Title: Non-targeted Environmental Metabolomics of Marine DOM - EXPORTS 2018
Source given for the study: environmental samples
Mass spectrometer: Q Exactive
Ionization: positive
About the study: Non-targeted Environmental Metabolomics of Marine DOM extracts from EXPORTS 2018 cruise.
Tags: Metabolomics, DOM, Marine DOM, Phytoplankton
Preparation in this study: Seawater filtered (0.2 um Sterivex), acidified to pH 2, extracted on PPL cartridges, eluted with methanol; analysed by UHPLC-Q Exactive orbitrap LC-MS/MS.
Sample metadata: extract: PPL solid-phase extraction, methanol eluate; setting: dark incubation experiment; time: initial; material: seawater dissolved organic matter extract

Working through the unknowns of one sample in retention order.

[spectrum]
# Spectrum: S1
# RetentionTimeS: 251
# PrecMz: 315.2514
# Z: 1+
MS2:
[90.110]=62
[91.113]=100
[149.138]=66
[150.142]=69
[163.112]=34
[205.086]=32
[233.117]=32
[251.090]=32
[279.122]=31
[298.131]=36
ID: Not annotated.

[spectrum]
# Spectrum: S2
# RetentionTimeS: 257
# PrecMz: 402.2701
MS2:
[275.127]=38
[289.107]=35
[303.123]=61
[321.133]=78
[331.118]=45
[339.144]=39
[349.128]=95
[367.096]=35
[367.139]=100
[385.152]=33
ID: C17H40NO9+; most likely C17H36O9 as [M+NH4]+. No structure assigned. Some main peaks are unassigned, so the spectrum may be mixed.

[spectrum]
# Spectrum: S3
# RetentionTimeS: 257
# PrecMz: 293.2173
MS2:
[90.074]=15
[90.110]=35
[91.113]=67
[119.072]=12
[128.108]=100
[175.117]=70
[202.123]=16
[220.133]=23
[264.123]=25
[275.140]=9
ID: No annotation.
